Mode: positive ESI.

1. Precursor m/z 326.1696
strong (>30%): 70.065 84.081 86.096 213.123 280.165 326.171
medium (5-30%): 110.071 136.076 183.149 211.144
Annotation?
Mass differences fit CH2O2 to 280.165. Candidate ion formulas, none certain: C15H24N3O5+ 0.60. Top candidate: [M+H]+ of C15H23N3O5. Under C15H24N3O5+: assigned ions: 280.165 C14H22N3O3+, 213.123 C10H17N2O3+, 211.144 C11H19N2O2+, 183.149 C10H19N2O+, 136.076 C8H10NO+, 110.071 C5H8N3+, 86.096 C5H12N+, 84.081 C5H10N+, 70.065 C4H8N+. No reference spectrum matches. RT 1.9 min.

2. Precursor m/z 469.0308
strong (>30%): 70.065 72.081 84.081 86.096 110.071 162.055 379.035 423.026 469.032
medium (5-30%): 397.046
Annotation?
Mass differences fit CH2O2 to 423.026. Low-mass fragments fit 110.071 C5H8N3+, 86.096 C5H12N+, 84.081 C5H10N+, 72.081 C4H10N+, 70.065 C4H8N+. Commonly read as 110.071 (histidine immonium), 86.096 (leucine or isoleucine immonium), 84.081 (lysine or pipecolate immonium), though other structures fit. No confident formula. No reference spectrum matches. RT 2.0 min.

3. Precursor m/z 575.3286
strong (>30%): 70.065 [C4H8N+] 72.081 [C4H10N+] 84.081 [C5H10N+] 86.096 [C5H12N+] 120.080 [C8H10N+] 575.328 [precursor]
medium (5-30%): 84.044 [C4H6NO+] 110.071 [C5H8N3+] 129.102 [C6H13N2O+] 185.164 [C10H21N2O+]
Which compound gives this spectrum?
Ion C27H43N8O6+, likely [M+H]+ of C27H42N8O6; structure open. RT 2.1 min.

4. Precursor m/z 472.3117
strong (>30%): 72.081 [C4H10N+] 86.096 [C5H12N+]
medium (5-30%): 70.065 [C4H8N+] 83.060 [C4H7N2+] 84.044 [C4H6NO+] 196.144 [C10H18N3O+] 214.154 [C10H20N3O2+] 228.134 [C10H18N3O3+] 242.149 [C11H20N3O3+] 341.217 [C16H29N4O4+ (C6H13NO2 lost)]
What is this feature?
Ion C22H42N5O6+, likely [M+H]+ of C22H41N5O6; structure open. A better scan would help confirm this. RT 2.4 min.

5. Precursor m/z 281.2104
strong (>30%): 58.995 234.999
medium (5-30%): 55.054 [C4H7+] 67.054 [C5H7+] 69.070 [C5H9+] 81.070 [C6H9+] 95.085 [C7H11+ (C10H18O3 lost)] 123.044 [C7H7O2+ (C10H22O lost)] 177.011 249.148
Identity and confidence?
Tentative composition C17H29O3+. RT 2.8 min.
Chance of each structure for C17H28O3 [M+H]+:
- 0.05 10,11-Epoxy-7-ethyl-3,11-dimethyl-2,6-tridecadienoate, CCC(=CCCC(C)=CC(=O)O)CCC1OC1(C)CC
- 0.04 1,9-Caryolanediol 9-acetate, CC(=O)OC1CCC2(O)CC1(C)CCC1C2CC1(C)C
- 0.91 something else

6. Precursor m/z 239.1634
strong (>30%): 67.054 [C5H7+ (C9H16O3 lost)] 69.070 [C5H9+ (C9H14O3 lost)] 79.054 [C6H7+ (C8H16O3 lost)] 81.070 [C6H9+ (C8H14O3 lost)] 91.054 [C7H7+ (C7H16O3 lost)] 93.070 [C7H9+ (C7H14O3 lost)] 95.085 [C7H11+ (C7H12O3 lost)] 109.101 [C8H13+ (C6H10O3 lost)] 175.039 207.065
What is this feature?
Ion C14H23O3+, likely [M+H]+ of C14H22O3; structure open. RT 2.9 min.

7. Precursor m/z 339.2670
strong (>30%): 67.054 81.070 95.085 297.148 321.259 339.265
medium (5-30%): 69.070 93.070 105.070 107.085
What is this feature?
Low-mass fragments fit 107.085 C8H11+, 105.070 C8H9+, 95.085 C7H11+, 93.070 C7H9+, 81.070 C6H9+, 69.070 C5H9+, 67.054 C5H7+. No confident formula. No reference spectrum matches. RT 3.1 min.

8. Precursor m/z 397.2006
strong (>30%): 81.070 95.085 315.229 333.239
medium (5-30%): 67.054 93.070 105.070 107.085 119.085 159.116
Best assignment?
Low-mass fragments fit 159.116 C12H15+, 119.085 C9H11+, 107.085 C8H11+, 105.070 C8H9+, 95.085 C7H11+, 93.070 C7H9+, 81.070 C6H9+, 67.054 C5H7+. No confident formula. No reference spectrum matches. RT 3.2 min.

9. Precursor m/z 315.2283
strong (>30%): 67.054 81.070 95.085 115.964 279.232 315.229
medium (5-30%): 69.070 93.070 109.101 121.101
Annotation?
Low-mass fragments fit 121.101 C9H13+, 109.101 C8H13+, 95.085 C7H11+, 93.070 C7H9+, 81.070 C6H9+, 69.070 C5H9+, 67.054 C5H7+. No confident formula. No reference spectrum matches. RT 3.3 min.

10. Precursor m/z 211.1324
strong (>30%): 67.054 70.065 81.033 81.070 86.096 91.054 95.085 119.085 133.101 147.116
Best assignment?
Mass differences fit CH2O2 + H2O to 147.116. Low-mass fragments fit 147.116 C11H15+, 133.101 C10H13+, 119.085 C9H11+, 95.085 C7H11+, 91.054 C7H7+, 86.096 C5H12N+, 81.070 C6H9+, 81.033 C5H5O+, 67.054 C5H7+. Commonly read as 91.054 (benzyl or tropylium), 86.096 (leucine or isoleucine immonium), though other structures fit. No confident formula. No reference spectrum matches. RT 3.3 min.

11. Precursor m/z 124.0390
strong (>30%): 124.039 [precursor]
medium (5-30%): 80.049 [C5H6N+ (CO2 lost)] 96.044 [C5H6NO+ (CO lost)]
weak (<5%): 68.049 [C4H6N+ (C2O2 lost)] 78.034 [C5H4N+ (CH2O2 lost)] 81.045 81.052 83.060 107.060 112.039
What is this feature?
Tentatively nicotinic acid, O=C(O)c1cccnc1 or a related isomer (C6H5NO2, [M+H]+). RT 3.4 min.
Chance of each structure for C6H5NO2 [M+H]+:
- 0.43 nicotinic acid, O=C(O)c1cccnc1
- 0.57 something else

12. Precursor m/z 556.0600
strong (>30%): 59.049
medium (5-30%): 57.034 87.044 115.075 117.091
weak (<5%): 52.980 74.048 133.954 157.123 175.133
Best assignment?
Low-mass fragments fit 117.091 C6H13O2+, 115.075 C6H11O2+, 87.044 C4H7O2+, 59.049 C3H7O+, 57.034 C3H5O+. No confident formula. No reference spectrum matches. RT 3.7 min.

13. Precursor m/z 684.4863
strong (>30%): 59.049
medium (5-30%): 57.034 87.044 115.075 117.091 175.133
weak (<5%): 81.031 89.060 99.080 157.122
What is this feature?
Low-mass fragments fit 117.091 C6H13O2+, 115.075 C6H11O2+, 87.044 C4H7O2+, 59.049 C3H7O+, 57.034 C3H5O+. Candidate ion formulas, none certain: C34H70NO12+ 0.17. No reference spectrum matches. RT 4.0 min.

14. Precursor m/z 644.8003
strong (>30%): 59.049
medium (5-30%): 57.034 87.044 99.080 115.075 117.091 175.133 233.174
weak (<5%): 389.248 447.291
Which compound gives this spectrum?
Low-mass fragments fit 117.091 C6H13O2+, 115.075 C6H11O2+, 99.080 C6H11O+, 87.044 C4H7O2+, 59.049 C3H7O+, 57.034 C3H5O+. No confident formula. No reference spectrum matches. RT 4.1 min.

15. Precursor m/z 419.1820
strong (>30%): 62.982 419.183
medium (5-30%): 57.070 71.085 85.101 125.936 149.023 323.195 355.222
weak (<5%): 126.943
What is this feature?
Low-mass fragments fit 85.101 C6H13+, 71.085 C5H11+, 57.070 C4H9+. No confident formula. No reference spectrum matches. RT 4.3 min.

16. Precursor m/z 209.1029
strong (>30%): 70.065 [C4H8N+ (C5H5N3O2 lost)] 84.044 [C4H6NO+ (C5H7N3O lost)] 97.076 [C5H9N2+ (C4H4N2O2 lost)] 122.071 [C6H8N3+ (C3H5NO2 lost)] 145.028 163.058 163.098 [C8H11N4+ (CH2O2 lost)] 164.082 [C8H10N3O+ (CH3NO lost)] 177.054 181.095
What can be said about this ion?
The ion is C9H13N4O2+. RT 4.7 min.
Chance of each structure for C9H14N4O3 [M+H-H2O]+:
- 0.22 Carnosine, NCCC(=O)NC(Cc1cnc[nH]1)C(=O)O
- 0.78 something else

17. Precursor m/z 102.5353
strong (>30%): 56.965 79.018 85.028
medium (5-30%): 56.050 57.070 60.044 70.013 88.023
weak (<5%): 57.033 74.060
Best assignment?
No confident formula. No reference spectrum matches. RT 5.8 min.

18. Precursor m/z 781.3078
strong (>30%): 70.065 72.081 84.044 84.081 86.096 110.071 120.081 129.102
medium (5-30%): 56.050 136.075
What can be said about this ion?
Low-mass fragments fit 136.075 C8H10NO+, 129.102 C6H13N2O+, 120.081 C8H10N+, 110.071 C5H8N3+, 86.096 C5H12N+, 84.081 C5H10N+, 84.044 C4H6NO+, 72.081 C4H10N+, 70.065 C4H8N+, 56.050 C3H6N+. Commonly read as 136.075 (tyrosine immonium), 120.081 (phenylalanine immonium), 110.071 (histidine immonium), though other structures fit. No confident formula. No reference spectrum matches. RT 5.9 min.

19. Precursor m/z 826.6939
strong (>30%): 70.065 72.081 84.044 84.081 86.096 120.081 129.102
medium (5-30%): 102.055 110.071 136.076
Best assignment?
Low-mass fragments fit 136.076 C8H10NO+, 129.102 C6H13N2O+, 120.081 C8H10N+, 110.071 C5H8N3+, 102.055 C4H8NO2+, 86.096 C5H12N+, 84.081 C5H10N+, 84.044 C4H6NO+, 72.081 C4H10N+, 70.065 C4H8N+. Commonly read as 120.081 (phenylalanine immonium), 110.071 (histidine immonium), 86.096 (leucine or isoleucine immonium), though other structures fit. No confident formula. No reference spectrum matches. RT 5.9 min.

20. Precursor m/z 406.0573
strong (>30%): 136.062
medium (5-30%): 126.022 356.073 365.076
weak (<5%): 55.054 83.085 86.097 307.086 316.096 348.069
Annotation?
Low-mass fragments fit 136.062 C5H6N5+. Commonly read as 136.062 (protonated adenine), though other structures fit. Candidate ion formulas, none certain: C12H17N5O7PS+ 0.19. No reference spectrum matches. RT 5.9 min.

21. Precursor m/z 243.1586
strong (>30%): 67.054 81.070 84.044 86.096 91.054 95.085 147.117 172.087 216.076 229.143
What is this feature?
Low-mass fragments fit 172.087 C10H10N3+, 95.085 C7H11+, 86.096 C5H12N+, 81.070 C6H9+, 67.054 C5H7+. Commonly read as 86.096 (leucine or isoleucine immonium), though other structures fit. No confident formula. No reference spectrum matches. RT 6.2 min.

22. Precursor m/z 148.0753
strong (>30%): 148.075 [precursor]
medium (5-30%): 106.065 [C7H8N+ (C2H2O lost)] 120.080 [C8H10N+ (CO lost)] 130.065 [C9H8N+ (H2O lost)]
weak (<5%): 84.044 [C4H6NO+ (C5H4 lost)] 92.049 [C6H6N+ (C3H4O lost)] 94.065 [C6H8N+ (C3H2O lost)] 103.054 [C8H7+ (CH3NO lost)] 120.044 [C7H6NO+ (C2H4 lost)] 133.052
Annotation?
Tentatively O=C1CCc2ccccc2N1 or a related isomer (C9H9NO, [M+H]+). RT 6.9 min.
Chance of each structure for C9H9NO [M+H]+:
- 0.41 O=C1CCc2ccccc2N1
- 0.59 something else

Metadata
Organism or sample type: Mus musculus
Instrument: Q Exactive
Material: stomach tissue
Method: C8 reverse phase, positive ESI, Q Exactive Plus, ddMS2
Dataset: Mice GIMap Stomach Positive
Accession: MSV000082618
